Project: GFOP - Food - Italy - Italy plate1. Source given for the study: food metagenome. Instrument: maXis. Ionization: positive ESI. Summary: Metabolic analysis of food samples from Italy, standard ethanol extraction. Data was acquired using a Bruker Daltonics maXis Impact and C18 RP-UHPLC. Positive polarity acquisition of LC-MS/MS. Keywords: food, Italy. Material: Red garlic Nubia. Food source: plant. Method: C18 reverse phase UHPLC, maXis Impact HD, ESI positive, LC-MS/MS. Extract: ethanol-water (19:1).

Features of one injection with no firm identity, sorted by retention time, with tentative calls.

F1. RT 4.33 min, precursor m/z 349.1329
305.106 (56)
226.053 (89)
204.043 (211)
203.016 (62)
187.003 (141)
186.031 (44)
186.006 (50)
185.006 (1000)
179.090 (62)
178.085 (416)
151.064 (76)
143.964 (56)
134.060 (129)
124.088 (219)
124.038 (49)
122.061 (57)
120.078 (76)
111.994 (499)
Best ion formula, uncertain: C16H21N4O3S+. This scan alone may not settle the call.

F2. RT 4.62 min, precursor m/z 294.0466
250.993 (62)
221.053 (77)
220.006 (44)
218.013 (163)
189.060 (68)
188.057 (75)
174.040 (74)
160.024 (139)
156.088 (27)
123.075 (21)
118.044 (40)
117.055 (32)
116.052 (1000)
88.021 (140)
No annotation.

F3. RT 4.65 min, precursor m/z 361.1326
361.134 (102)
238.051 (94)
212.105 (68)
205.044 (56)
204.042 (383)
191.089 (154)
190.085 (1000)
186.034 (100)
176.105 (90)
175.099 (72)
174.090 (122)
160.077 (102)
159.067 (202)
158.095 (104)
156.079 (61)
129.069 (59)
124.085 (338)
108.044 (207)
C17H21N4O3S+; most likely C17H20N4O3S as [M+H]+. No structure assigned. This scan alone may not settle the call.
Peak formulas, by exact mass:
m/z 108.044 C6H6NO+
m/z 129.069 C10H9+
m/z 156.079 C11H10N+
m/z 158.095 C11H12N+
m/z 159.067 C10H9NO+•
m/z 174.090 C11H12NO+ (C6H9N3O2S lost)
m/z 190.085 C11H12NO2+ (C6H9N3OS lost)
m/z 204.042 C6H10N3O3S+ (C11H11N lost)
m/z 238.051 C11H12NO3S+ (C6H9N3 lost)
m/z 361.134 C17H21N4O3S+ (precursor)
Chance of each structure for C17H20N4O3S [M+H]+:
Cc1cc(C)nc(NS(=O)(=O)c2ccc3c(c2)C(C)(C)CC(=O)N3)n1 (in silico): 0.12
CC(=O)C=C(C)Nc1ccc(S(=O)(=O)Nc2nc(C)cc(C)n2)cc1: 0.03
other: 0.85

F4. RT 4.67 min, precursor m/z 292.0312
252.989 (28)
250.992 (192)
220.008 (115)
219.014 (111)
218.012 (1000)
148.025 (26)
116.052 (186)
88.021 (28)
Not annotated.

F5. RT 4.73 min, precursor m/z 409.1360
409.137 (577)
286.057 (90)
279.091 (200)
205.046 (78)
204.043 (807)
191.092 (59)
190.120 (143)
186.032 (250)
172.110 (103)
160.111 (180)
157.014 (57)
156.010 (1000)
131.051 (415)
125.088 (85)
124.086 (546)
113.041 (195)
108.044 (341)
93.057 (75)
Low-mass fragments fit 160.111 C11H14N+, 124.086 C6H10N3+.

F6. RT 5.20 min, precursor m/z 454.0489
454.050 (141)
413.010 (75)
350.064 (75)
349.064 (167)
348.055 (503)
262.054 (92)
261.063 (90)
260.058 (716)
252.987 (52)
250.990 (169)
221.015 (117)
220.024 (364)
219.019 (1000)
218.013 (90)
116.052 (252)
Formula candidates: C14H21N3O8PS2+, score 0.09.

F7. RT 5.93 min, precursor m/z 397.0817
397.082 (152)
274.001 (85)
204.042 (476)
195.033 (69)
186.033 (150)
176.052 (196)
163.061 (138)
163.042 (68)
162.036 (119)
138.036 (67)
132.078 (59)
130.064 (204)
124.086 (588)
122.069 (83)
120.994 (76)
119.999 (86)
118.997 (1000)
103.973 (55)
Low-mass fragments fit 130.064 C9H8N+, 124.086 C6H10N3+. Commonly read as 130.064 (indole methylene), though other structures fit.

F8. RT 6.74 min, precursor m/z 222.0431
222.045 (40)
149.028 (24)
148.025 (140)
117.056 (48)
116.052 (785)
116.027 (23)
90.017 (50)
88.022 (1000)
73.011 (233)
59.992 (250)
Formula candidates: C7H12NO5S+, score 0.53. The first would be C7H11NO5S as [M+H]+. Assuming C7H12NO5S+: fragments: 116.052 C5H10NS+, 90.017 C2H4NO3+, 88.022 C3H6NS+, 73.011 C3H5S+.

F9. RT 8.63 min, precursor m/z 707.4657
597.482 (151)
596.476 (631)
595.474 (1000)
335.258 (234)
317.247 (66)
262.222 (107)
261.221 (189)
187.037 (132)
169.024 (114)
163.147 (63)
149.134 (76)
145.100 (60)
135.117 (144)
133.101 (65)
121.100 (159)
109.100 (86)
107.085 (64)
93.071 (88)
Ion formula C40H68O8P+; adduct and structure open.

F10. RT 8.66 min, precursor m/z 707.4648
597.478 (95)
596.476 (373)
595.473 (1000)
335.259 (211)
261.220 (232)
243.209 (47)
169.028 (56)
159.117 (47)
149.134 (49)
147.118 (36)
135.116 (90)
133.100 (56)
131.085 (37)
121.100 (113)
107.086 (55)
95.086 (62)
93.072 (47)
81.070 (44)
Ion formula C40H68O8P+; adduct and structure open.

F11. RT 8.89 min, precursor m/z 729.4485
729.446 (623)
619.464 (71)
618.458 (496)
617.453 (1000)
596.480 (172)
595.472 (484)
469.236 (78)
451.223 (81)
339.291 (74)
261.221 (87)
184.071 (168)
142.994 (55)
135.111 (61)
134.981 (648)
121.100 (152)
C40H67NaO8P+; most likely C40H67O8P as [M+Na]+. No structure assigned. This ion alone may not settle the call.
Peak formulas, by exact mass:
m/z 134.981 CH5NaO4P+
m/z 142.994 C3H4NaO5+
m/z 184.071 C9H12O4+•
m/z 261.221 C18H29O+
m/z 451.223 C24H36O6P+
m/z 595.472 C39H63O4+ (CH4NaO4P lost)
m/z 596.480 C39H64O4+•
m/z 619.464 C39H64NaO4+ (CH3O4P lost)
m/z 729.446 C40H67NaO8P+ (precursor)

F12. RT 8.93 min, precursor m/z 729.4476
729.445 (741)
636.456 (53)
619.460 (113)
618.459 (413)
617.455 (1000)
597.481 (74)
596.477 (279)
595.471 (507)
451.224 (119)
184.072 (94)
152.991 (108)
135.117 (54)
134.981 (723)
Ion formula C40H67NaO8P+; adduct and structure open. Class: Glycerophospholipids. This ion alone may not settle the call.
Peak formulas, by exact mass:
m/z 134.981 CH5NaO4P+
m/z 152.991 CH7NaO5P+
m/z 451.224 C24H36O6P+
m/z 595.471 C39H63O4+ (CH4NaO4P lost)
m/z 729.445 C40H67NaO8P+ (precursor)

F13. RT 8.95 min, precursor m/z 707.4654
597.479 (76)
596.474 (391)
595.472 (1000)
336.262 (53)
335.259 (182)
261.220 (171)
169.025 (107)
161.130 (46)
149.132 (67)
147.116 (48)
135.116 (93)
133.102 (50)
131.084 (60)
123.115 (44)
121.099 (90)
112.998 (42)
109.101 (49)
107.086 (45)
C40H68O8P+; most likely C40H67O8P as [M+H]+. No structure assigned. Class: Glycerophospholipids.
Peak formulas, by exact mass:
m/z 107.086 C8H11+
m/z 109.101 C8H13+
m/z 112.998 CH6O4P+
m/z 135.116 C10H15+
m/z 147.116 C11H15+
m/z 149.132 C11H17+
m/z 169.025 C4H10O5P+
m/z 261.220 C18H29O+
m/z 595.472 C39H63O4+ (CH5O4P lost)
Chance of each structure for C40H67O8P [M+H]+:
CCC=CCC=CCC=CCCCCCCCC(=O)OCC(COP(=O)(O)OC)OC(=O)CCCCCCCC=CCC=CCC=CCC: 0.30
CCC=CCC=CCC=CCCCCCCCCCC(=O)OC(COC(=O)CCCCCC=CCC=CCC=CCC)COP(=O)(O)OC: 0.06
other: 0.64

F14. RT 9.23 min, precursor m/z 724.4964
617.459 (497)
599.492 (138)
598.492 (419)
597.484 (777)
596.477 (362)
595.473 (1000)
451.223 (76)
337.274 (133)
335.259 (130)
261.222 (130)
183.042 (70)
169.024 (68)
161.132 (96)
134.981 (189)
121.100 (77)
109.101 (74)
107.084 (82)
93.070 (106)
Ion formula C41H72O8P+; adduct and structure open. The selected precursor is its M+1 isotope peak.

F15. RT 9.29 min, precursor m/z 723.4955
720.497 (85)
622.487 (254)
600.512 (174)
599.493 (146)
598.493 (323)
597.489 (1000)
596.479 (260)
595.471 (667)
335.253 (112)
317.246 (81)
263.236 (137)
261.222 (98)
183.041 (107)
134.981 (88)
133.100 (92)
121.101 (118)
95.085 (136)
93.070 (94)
C41H72O8P+; most likely C41H71O8P as [M+H]+. No structure assigned.
